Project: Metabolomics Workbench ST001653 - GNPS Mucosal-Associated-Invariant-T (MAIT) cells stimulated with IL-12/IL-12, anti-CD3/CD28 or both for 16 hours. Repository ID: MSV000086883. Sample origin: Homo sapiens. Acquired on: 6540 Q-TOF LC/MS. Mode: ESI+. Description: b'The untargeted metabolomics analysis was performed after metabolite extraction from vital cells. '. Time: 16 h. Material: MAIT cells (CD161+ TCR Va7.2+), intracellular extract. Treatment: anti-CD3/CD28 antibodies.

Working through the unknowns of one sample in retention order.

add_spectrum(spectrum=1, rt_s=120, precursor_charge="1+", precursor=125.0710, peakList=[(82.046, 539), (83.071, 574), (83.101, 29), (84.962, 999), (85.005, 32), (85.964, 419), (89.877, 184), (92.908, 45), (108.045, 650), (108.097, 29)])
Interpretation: Best ion formula, uncertain: C6H9N2O+. This scan alone may not settle the call. Much of the strong signal is not assigned to this ion.

add_spectrum(spectrum=2, rt_s=122, precursor_charge="1+", precursor=280.0918, peakList=[(83.049, 145, "C5H7O+"), (86.097, 62, "C5H12N+"), (104.106, 999, "C5H14NO+"), (106.087, 159), (164.918, 44), (176.990, 169), (177.027, 28), (184.978, 191), (212.793, 83), (215.173, 29), (215.860, 198), (221.018, 425, "C5H11NaO6P+"), (221.065, 24), (232.869, 72), (249.002, 67)])
Interpretation: Tentatively Glycero-3-phosphocholine, C[N+](C)(C)CCOP(=O)([O-])OCC(O)CO (C8H20NO6P, [M+Na]+). Class: Glycerophospholipids. Estimated probability 0.69.
Chance of each structure for C8H20NO6P [M+Na]+: Glycero-3-phosphocholine, C[N+](C)(C)CCOP(=O)([O-])OCC(O)CO (0.69); beta-glycerylphosphocholine, C[N+](C)(C)CCOP(=O)([O-])OC(CO)CO (0.19); none of these (0.12)

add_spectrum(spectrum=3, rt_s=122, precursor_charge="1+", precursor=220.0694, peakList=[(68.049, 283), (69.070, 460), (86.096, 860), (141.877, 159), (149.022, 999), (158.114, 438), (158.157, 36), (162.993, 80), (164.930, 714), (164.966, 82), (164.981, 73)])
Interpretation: Ion formula C8H11N3NaO3+; adduct and structure open. Another ion of the same compound would help confirm this. Much of the strong signal is not assigned to this ion.

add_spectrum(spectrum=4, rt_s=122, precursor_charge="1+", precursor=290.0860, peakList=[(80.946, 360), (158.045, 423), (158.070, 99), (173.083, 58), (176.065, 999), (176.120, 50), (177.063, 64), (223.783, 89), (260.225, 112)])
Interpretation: Best ion formula, uncertain: C10H13N5NaO4+.

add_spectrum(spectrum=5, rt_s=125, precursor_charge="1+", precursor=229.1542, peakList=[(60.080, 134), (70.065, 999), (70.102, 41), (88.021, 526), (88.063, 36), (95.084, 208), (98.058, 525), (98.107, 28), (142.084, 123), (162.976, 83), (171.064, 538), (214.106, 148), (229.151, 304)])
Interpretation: Best ion formula, uncertain: C11H21N2O3+. This scan alone may not settle the call.

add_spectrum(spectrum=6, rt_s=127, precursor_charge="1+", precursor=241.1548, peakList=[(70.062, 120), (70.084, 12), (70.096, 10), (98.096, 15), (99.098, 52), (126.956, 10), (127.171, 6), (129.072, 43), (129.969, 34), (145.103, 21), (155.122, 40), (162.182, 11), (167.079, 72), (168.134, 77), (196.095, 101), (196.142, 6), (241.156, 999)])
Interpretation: Ion formula C12H21N2O3+; adduct and structure open. This scan alone may not settle the call.

add_spectrum(spectrum=7, rt_s=127, precursor_charge="1+", precursor=291.0702, peakList=[(86.096, 209), (108.989, 53, "C3H2NaO3+"), (132.102, 71), (143.058, 183, "C7H8N2Na+"), (159.027, 999, "C5H4N4NaO+"), (159.083, 45), (159.860, 26), (160.027, 103), (162.089, 44), (163.093, 123), (176.064, 394), (182.068, 27), (258.136, 38)])
Interpretation: Likely Inosine, O=c1nc[nH]c2c1ncn2C1OC(CO)C(O)C1O (C10H12N4O5, [M+Na]+). Class: Purine nucleosides. This scan alone may not settle the call. Estimated probability 0.75.
Chance of each structure for C10H12N4O5 [M+Na]+: Inosine, O=c1nc[nH]c2c1ncn2C1OC(CO)C(O)C1O (0.75); Allopurinol riboside, OCC1OC(n2ncc3c(O)ncnc32)C(O)C1O (0.03); none of these (0.22)

add_spectrum(spectrum=8, rt_s=128, precursor_charge="1+", precursor=148.0606, peakList=[(84.043, 640, "C4H6NO+"), (84.083, 26), (85.045, 465), (85.085, 40), (102.055, 999, "C4H8NO2+"), (102.095, 40), (121.027, 399)])
Interpretation: Likely glutamic acid, NC(CCC(=O)O)C(=O)O (C5H9NO4, [M+H]+). Class: Carboxylic acids and derivatives. Estimated probability 0.82.
Chance of each structure for C5H9NO4 [M+H]+: glutamic acid, NC(CCC(=O)O)C(=O)O (0.82); none of these (0.18)

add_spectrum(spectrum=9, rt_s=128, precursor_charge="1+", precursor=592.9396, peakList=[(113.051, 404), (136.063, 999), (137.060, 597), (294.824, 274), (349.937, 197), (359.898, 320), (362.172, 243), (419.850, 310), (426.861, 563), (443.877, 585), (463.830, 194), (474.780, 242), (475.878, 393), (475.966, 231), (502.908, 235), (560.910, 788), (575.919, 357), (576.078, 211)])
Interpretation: Likely inorganic or metal-containing ion. Estimated probability 0.65.

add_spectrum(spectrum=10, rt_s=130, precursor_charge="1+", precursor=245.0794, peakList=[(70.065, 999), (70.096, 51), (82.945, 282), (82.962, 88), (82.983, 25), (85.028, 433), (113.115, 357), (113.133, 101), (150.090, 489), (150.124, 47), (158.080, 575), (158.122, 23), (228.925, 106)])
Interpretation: By mass alone: 85.028 C4H5O2+, 70.065 C4H8N+. Often a marker: 70.065 (proline immonium); isomers are possible. Formula candidates: C9H14ClN4O2+ (score 0.20, explains 52%). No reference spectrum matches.

add_spectrum(spectrum=11, rt_s=130, precursor_charge="1+", precursor=137.0464, peakList=[(81.070, 38), (94.040, 999, "C4H4N3+"), (94.069, 90), (94.087, 58), (96.056, 283), (115.075, 112), (137.045, 364, "C5H5N4O+ (precursor)")])
Interpretation: Best ion formula, uncertain: C5H5N4O+. Estimated probability 0.52.
Chance of each structure for C5H4N4O [M+H]+: 2-Hydroxypurine, O=c1ncc2[nH]cnc2[nH]1 (0.13); Hypoxanthine, Oc1ncnc2nc[nH]c12 (0.03); none of these (0.84)

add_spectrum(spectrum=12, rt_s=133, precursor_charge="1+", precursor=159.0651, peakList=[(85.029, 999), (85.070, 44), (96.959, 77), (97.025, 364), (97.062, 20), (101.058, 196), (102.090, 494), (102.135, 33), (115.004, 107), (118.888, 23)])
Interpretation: Likely formula C7H10O4 ([M+H]+, ion C7H11O4+).

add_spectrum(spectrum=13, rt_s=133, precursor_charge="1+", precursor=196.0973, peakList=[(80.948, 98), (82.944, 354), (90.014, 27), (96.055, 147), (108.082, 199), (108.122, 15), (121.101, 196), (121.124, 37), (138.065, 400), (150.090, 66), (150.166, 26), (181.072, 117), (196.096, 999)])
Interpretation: Best ion formula, uncertain: C10H14NO3+. May be an in-source fragment.

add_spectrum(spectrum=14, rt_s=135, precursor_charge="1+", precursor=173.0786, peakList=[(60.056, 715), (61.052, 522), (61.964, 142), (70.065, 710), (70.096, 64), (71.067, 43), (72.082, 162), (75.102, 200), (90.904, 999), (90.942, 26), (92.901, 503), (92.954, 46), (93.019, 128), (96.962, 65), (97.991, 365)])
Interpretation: Likely inorganic or metal-containing ion. This scan alone may not settle the call. Estimated probability 0.78.

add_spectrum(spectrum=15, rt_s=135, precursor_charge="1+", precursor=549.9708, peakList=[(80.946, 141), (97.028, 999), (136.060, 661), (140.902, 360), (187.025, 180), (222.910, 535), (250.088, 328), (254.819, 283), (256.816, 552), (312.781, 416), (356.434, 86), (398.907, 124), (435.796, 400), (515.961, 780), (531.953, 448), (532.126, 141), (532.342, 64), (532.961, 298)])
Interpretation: Likely inorganic or metal-containing ion. Estimated probability 0.65.

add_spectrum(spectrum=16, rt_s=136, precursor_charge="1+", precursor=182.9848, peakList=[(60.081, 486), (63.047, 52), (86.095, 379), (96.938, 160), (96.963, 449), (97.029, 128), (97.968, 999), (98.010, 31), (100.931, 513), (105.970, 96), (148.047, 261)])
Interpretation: Likely inorganic or metal-containing ion. This scan alone may not settle the call. Estimated probability 0.78.

add_spectrum(spectrum=17, rt_s=138, precursor_charge="1+", precursor=262.1647, peakList=[(61.083, 186), (64.939, 28), (67.054, 113, "C5H7+"), (74.931, 215), (80.946, 170), (85.029, 999, "C4H5O2+"), (85.076, 29), (103.039, 71, "C4H7O3+"), (119.088, 173), (126.090, 81), (185.911, 160), (203.762, 50), (231.769, 21)])
Interpretation: Best ion formula, uncertain: C12H24NO5+. Estimated probability 0.81.

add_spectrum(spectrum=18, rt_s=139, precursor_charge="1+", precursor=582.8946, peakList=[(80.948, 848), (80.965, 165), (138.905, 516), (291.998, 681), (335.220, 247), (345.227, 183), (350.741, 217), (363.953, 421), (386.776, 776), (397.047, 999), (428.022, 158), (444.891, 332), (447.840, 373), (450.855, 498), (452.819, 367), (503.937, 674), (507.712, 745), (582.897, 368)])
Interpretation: Likely inorganic or metal-containing ion. Estimated probability 0.65.

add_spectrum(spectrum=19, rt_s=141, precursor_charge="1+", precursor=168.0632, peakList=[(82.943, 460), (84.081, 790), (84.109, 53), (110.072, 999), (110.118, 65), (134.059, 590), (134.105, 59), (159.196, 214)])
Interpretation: Ion formula C6H11NNaO3+; adduct and structure open. Another ion of the same compound would help confirm this. Much of the strong signal is not assigned to this ion.

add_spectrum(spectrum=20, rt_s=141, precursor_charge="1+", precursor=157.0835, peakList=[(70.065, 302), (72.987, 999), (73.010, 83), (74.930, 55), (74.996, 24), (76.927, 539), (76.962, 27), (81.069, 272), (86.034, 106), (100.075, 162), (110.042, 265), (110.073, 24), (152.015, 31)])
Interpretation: Likely inorganic or metal-containing ion. This scan alone may not settle the call. Estimated probability 0.77.

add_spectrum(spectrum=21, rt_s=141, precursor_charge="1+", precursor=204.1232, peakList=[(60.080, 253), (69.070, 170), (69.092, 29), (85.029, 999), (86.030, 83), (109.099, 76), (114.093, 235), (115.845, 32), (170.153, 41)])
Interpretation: Tentatively Acetylcarnitine, CC(=O)OC(CC(=O)O)C[N+](C)(C)C (C9H18NO4, [M]+).

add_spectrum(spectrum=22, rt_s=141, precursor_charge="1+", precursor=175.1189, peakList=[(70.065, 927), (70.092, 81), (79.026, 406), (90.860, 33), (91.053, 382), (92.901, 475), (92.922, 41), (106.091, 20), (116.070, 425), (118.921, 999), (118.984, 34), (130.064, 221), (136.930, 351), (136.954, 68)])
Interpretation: Best ion formula, uncertain: C6H15N4O2+. Much of the strong signal is not assigned to this ion.

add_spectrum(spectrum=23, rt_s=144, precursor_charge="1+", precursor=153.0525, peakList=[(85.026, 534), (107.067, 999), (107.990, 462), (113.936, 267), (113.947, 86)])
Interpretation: Best ion formula, uncertain: C6H10NaO3+. Much of the strong signal is not assigned to this ion.

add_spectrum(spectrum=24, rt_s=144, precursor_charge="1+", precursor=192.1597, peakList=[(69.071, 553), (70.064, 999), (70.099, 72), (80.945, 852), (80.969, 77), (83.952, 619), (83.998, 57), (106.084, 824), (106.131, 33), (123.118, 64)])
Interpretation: Likely formula C9H21NO3 ([M+H]+, ion C9H22NO3+).

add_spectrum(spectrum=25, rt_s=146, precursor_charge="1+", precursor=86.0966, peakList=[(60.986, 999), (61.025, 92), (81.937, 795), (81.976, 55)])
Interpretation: Ion formula C5H12N+; adduct and structure open. This scan alone may not settle the call. Much of the strong signal is not assigned to this ion.
